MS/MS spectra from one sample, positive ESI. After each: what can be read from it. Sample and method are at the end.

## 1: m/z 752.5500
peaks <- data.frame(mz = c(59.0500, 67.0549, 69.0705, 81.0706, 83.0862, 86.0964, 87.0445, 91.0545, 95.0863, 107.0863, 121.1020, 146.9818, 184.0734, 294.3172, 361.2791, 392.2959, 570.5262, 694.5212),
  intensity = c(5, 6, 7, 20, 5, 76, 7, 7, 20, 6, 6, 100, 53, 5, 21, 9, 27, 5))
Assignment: Small ions: 121.1020 C9H13+, 107.0863 C8H11+, 95.0863 C7H11+, 91.0545 C7H7+, 87.0445 C4H7O2+, 86.0964 C5H12N+, 83.0862 C6H11+, 81.0706 C6H9+, 69.0705 C5H9+, 67.0549 C5H7+. No confident formula. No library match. RT = 6.3 min

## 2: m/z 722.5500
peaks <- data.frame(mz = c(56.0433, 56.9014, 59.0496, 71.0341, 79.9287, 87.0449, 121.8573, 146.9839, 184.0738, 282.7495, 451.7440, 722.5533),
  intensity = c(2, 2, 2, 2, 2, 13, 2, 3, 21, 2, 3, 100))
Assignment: Small ions: 87.0449 C4H7O2+, 59.0496 C3H7O+. No confident formula. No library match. RT = 6.3 min

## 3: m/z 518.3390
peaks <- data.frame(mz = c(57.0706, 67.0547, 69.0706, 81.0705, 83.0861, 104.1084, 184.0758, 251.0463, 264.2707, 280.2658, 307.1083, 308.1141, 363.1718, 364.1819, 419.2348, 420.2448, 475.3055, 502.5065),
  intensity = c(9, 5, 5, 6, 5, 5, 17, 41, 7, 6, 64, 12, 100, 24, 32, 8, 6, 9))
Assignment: Ion formula probably C30H49NO4P+. (p = 0.70). RT = 6.3 min.
Ranked candidates for C30H45O4P [M+NH4]+: C=COP(=O)(Oc1ccc(C(C)(C)C)cc1C(C)(C)C)Oc1ccc(C(C)(C)C)cc1C(C)(C)C (in silico), p=18% | other, p=82%
Assigned peaks: 57.0706 C4H9+ | 67.0547 C5H7+ | 69.0706 C5H9+ | 81.0705 C6H9+ | 83.0861 C6H11+ | 184.0758 C12H10NO+ | 251.0463 C12H12O4P+ | 307.1083 C16H20O4P+ | 363.1718 C20H28O4P+ | 364.1819 C20H29O4P+• | 419.2348 C24H36O4P+ (loss of C6H13N)

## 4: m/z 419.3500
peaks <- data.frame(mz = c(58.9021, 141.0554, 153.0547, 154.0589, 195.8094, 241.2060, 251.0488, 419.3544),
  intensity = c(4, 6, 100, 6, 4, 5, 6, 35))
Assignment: Likely formula C27H46O3 ([M+H]+, ion C27H47O3+). (p = 0.90). RT = 6.3 min.
Ranked candidates for C27H46O3 [M+H]+: CCCCCCCCCCCCCCCCCCCCC1=CC(=O)C=C(OC)C1=O (in silico), p=8% | COc1c(O)cc(O)cc1CCC(C)CCCC(C)CCCC(C)CCC=C(C)C, p=4% | other, p=88%
Assigned peaks: 141.0554 C7H9O3+ | 153.0547 C8H9O3+ | 419.3544 C27H47O3+ precursor

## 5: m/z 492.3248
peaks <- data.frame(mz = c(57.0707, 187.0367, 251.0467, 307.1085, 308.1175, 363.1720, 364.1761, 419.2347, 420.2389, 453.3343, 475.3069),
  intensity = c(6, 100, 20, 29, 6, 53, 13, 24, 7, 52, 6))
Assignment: Ion formula probably C28H47NO4P+. Much of the strong signal is not assigned to this ion. RT = 6.3 min

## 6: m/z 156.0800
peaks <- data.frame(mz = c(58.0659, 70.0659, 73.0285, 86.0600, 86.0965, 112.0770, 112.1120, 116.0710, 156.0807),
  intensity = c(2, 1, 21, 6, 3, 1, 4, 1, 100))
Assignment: No confident formula. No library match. RT = 6.3 min

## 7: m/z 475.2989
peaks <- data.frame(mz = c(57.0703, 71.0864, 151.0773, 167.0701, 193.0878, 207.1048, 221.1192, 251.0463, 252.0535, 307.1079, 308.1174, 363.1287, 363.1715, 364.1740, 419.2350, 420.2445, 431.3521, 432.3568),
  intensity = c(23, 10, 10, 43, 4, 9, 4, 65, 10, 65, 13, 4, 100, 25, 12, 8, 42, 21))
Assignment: Likely formula C28H43O4P ([M+H]+, ion C28H44O4P+). Class: Organic phosphoric acids and derivatives. (p = 0.85). RT = 6.3 min.
Ranked candidates for C28H43O4P [M+H]+: bis(2,4-ditert-butylphenyl) hydrogen phosphate, CC(C)(C)c1ccc(OP(=O)(O)Oc2ccc(C(C)(C)C)cc2C(C)(C)C)c(C(C)(C)C)c1, p=30% | bis(2,6-ditert-butylphenyl) hydrogen phosphate, CC(C)(C)c1cccc(C(C)(C)C)c1OP(=O)(O)Oc1c(C(C)(C)C)cccc1C(C)(C)C, p=7% | CC(C)(C)CC(C)(C)c1ccc(OP(=O)(O)Oc2ccc(C(C)(C)CC(C)(C)C)cc2)cc1, p=4% | bis(3,5-ditert-butylphenyl) hydrogen phosphate, CC(C)(C)c1cc(OP(=O)(O)Oc2cc(C(C)(C)C)cc(C(C)(C)C)c2)cc(C(C)(C)C)c1, p=3% | other, p=56%
Assigned peaks: 57.0703 C4H9+ | 71.0864 C5H11+ | 251.0463 C12H12O4P+ | 307.1079 C16H20O4P+ | 308.1174 C16H21O4P+• | 363.1715 C20H28O4P+ | 419.2350 C24H36O4P+ (loss of C4H8)

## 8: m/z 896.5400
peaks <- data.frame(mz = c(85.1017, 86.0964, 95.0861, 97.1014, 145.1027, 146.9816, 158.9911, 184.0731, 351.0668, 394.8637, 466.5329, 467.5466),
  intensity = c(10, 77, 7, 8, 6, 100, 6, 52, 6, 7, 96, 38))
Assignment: Small ions: 97.1014 C7H13+, 95.0861 C7H11+, 86.0964 C5H12N+, 85.1017 C6H13+. No confident formula. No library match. RT = 6.3 min

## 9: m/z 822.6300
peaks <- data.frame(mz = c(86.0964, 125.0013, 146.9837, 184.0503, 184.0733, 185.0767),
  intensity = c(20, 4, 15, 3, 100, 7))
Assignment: Likely the lipid PC O-40:5 (C48H88NO7P, [M+H]+). (p = 0.88). RT = 6.4 min.
Assigned peaks: 86.0964 C5H12N+ | 146.9837 C4H4O4P+ | 184.0733 C5H15NO4P+

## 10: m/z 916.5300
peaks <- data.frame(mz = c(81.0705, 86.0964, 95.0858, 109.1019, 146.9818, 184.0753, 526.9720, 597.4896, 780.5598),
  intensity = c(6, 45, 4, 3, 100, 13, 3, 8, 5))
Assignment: Small ions: 86.0964 C5H12N+, 81.0705 C6H9+. No confident formula. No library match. RT = 6.4 min

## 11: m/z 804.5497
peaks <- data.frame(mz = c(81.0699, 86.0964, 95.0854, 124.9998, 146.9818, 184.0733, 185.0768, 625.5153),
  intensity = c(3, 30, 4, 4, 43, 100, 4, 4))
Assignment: Ion formula probably C44H80NNaO8P+. Class: Glycerophospholipids. (p = 0.88). RT = 6.5 min.
Assigned peaks: 86.0964 C5H12N+ | 146.9818 C2H5NaO4P+

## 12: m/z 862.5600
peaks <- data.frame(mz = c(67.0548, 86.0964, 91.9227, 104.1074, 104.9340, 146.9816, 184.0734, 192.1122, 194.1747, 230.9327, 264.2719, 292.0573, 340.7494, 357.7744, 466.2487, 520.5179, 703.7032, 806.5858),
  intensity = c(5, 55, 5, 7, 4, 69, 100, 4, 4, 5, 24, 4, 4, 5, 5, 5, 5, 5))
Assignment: A weak lead: PC 40:8;O2, C48H80NO10P, [M+H]+. (p = 0.60). RT = 6.5 min.
Assigned peaks: 67.0548 C5H7+ | 86.0964 C5H12N+ | 104.1074 C5H14NO+ | 184.0734 C5H15NO4P+ | 292.0573 C10H15NO7P+ | 466.2487 C28H37NO3P+

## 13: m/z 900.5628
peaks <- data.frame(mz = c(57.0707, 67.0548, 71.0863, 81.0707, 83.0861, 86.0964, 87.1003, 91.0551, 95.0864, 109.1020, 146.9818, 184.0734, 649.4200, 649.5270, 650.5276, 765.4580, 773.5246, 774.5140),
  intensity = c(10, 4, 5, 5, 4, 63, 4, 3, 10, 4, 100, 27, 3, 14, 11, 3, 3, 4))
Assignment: Small ions: 95.0864 C7H11+, 86.0964 C5H12N+, 57.0707 C4H9+. No confident formula. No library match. RT = 6.5 min

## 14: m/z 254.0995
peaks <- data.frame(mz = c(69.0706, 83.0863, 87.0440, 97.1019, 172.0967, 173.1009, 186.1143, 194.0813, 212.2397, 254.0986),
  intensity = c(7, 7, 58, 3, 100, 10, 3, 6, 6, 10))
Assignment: Tentatively 2-[acetyl(2-acetyloxyethyl)amino]ethyl acetate, CC(=O)OCCN(CCOC(C)=O)C(C)=O (C10H17NO5, [M+Na]+). Class: Carboxylic acids and derivatives. (p = 0.64). RT = 6.5 min.
Ranked candidates for C10H17NO5 [M+Na]+: 2-[acetyl(2-acetyloxyethyl)amino]ethyl acetate, CC(=O)OCCN(CCOC(C)=O)C(C)=O, p=64% | other, p=36%
Assigned peaks: 69.0706 C5H9+ | 83.0863 C6H11+ | 87.0440 C4H7O2+ | 172.0967 C8H14NO3+ (loss of C2H3NaO2) | 194.0813 C10H12NO3+ (loss of H5NaO2) | 254.0986 C10H17NNaO5+ precursor

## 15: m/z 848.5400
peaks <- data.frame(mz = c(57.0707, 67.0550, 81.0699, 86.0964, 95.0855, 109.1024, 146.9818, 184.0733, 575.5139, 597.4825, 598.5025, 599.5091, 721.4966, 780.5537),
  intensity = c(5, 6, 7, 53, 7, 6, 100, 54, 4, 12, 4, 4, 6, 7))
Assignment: Ion formula probably C45H80NNaO10P+. Another ion of the same compound would help confirm this. (p = 0.61). RT = 6.5 min.
Assigned peaks: 57.0707 C4H9+ | 67.0550 C5H7+ | 81.0699 C6H9+ | 86.0964 C5H12N+ | 95.0855 C7H11+ | 146.9818 C2H5NaO4P+

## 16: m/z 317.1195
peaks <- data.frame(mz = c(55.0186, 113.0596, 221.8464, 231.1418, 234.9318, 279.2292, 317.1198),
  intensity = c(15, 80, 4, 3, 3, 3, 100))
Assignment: Ion formula probably C12H22NaO8+. Another ion of the same compound would help confirm this. (p = 0.70). RT = 6.5 min.
Assigned peaks: 55.0186 C3H3O+ | 113.0596 C6H9O2+ | 317.1198 C12H22NaO8+ precursor

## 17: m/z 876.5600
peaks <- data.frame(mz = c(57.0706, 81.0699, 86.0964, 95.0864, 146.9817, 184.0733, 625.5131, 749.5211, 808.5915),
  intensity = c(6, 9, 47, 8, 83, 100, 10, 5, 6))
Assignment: Small ions: 95.0864 C7H11+, 86.0964 C5H12N+, 81.0699 C6H9+, 57.0706 C4H9+. No confident formula. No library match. RT = 6.6 min

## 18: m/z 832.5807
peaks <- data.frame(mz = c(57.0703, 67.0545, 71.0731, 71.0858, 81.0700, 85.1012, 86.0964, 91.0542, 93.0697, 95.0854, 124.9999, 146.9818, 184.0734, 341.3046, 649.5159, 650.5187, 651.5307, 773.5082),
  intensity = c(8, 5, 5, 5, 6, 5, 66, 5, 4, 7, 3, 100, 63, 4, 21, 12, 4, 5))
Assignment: Likely formula C46H84NO8P ([M+Na]+, ion C46H84NNaO8P+). Class: Glycerophospholipids. (p = 0.85). RT = 6.6 min.
Assigned peaks: 57.0703 C4H9+ | 67.0545 C5H7+ | 71.0858 C5H11+ | 81.0700 C6H9+ | 85.1012 C6H13+ | 86.0964 C5H12N+ | 91.0542 C7H7+ | 93.0697 C7H9+ | 95.0854 C7H11+ | 146.9818 C2H5NaO4P+ | 341.3046 C21H41O3+ | 773.5082 C43H75NaO8P+ (loss of C3H9N)

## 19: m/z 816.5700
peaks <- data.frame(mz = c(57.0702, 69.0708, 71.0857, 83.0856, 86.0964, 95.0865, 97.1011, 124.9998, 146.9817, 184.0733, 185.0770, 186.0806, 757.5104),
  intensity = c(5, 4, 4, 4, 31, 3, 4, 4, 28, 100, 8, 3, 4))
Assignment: Likely the lipid PC 36:3;O2 (C44H82NO10P, [M+H]+). (p = 0.82). RT = 6.6 min.
Assigned peaks: 57.0702 C4H9+ | 71.0857 C5H11+ | 86.0964 C5H12N+ | 124.9998 C2H6O4P+ | 184.0733 C5H15NO4P+

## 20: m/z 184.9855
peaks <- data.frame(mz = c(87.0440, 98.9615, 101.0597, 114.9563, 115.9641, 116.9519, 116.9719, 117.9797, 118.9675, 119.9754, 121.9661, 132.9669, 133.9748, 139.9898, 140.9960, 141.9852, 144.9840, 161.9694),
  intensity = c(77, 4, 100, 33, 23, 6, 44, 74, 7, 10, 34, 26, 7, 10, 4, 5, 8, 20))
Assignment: Reads as inorganic or metal-containing ion. (p = 0.80). RT = 6.7 min

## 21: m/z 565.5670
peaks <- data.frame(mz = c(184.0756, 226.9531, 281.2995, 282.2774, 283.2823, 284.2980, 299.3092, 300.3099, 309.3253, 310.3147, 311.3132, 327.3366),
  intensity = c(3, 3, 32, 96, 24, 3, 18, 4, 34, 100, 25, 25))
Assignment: Ion formula probably C36H73N2O2+. The call may need more than this one scan. Much of the strong signal is not assigned to this ion. RT = 6.8 min

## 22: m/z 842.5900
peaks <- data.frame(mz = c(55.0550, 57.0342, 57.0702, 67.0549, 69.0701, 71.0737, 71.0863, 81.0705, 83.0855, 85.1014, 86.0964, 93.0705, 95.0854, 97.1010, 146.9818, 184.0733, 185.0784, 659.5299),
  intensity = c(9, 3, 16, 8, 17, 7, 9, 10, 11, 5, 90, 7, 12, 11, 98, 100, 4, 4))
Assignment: A weak lead: PC 38:4;O2, C46H84NO10P, [M+H]+. (p = 0.56). RT = 6.8 min.
Assigned peaks: 55.0550 C4H7+ | 57.0702 C4H9+ | 67.0549 C5H7+ | 69.0701 C5H9+ | 71.0863 C5H11+ | 81.0705 C6H9+ | 83.0855 C6H11+ | 85.1014 C6H13+ | 86.0964 C5H12N+ | 93.0705 C7H9+ | 95.0854 C7H11+ | 97.1010 C7H13+ | 184.0733 C5H15NO4P+

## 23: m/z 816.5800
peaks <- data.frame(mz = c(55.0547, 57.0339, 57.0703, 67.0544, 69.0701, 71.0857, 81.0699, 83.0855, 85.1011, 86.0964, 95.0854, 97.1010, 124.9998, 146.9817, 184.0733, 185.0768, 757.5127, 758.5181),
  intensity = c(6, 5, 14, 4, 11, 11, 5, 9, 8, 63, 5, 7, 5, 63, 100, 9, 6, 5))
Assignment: Small ions: 97.1010 C7H13+, 95.0854 C7H11+, 86.0964 C5H12N+, 85.1011 C6H13+, 83.0855 C6H11+, 81.0699 C6H9+, 71.0857 C5H11+, 69.0701 C5H9+, 57.0703 C4H9+, 55.0547 C4H7+. No confident formula. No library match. RT = 6.8 min

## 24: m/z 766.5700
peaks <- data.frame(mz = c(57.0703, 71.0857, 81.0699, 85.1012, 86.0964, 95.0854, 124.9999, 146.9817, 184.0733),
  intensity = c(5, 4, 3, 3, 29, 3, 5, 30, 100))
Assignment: Ion formula probably C44H81NO7P+. Class: Glycerophospholipids. (p = 0.79). RT = 6.8 min.
Assigned peaks: 57.0703 C4H9+ | 86.0964 C5H12N+ | 124.9999 C2H6O4P+ | 184.0733 C5H15NO4P+

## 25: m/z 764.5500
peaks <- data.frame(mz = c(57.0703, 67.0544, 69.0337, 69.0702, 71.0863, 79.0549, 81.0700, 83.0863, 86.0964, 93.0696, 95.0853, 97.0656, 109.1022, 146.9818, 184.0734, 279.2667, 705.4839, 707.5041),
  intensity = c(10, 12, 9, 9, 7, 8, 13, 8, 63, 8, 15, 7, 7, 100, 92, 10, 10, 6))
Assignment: Ion formula probably C42H80NNaO7P+. Class: Glycerophospholipids. (p = 0.85). RT = 6.8 min.
Assigned peaks: 57.0703 C4H9+ | 67.0544 C5H7+ | 69.0337 C4H5O+ | 69.0702 C5H9+ | 71.0863 C5H11+ | 79.0549 C6H7+ | 81.0700 C6H9+ | 83.0863 C6H11+ | 86.0964 C5H12N+ | 93.0696 C7H9+ | 95.0853 C7H11+ | 97.0656 C6H9O+ | 146.9818 C2H5NaO4P+ | 705.4839 C39H71NaO7P+ (loss of C3H9N)

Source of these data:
Sample origin: Homo sapiens
Instrument: Q Exactive
Preparation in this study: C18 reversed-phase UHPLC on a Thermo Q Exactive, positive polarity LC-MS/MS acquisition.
Method: C18 RP-UHPLC, positive mode, Q Exactive
Material: blood plasma
Title: ONR HumanStudy
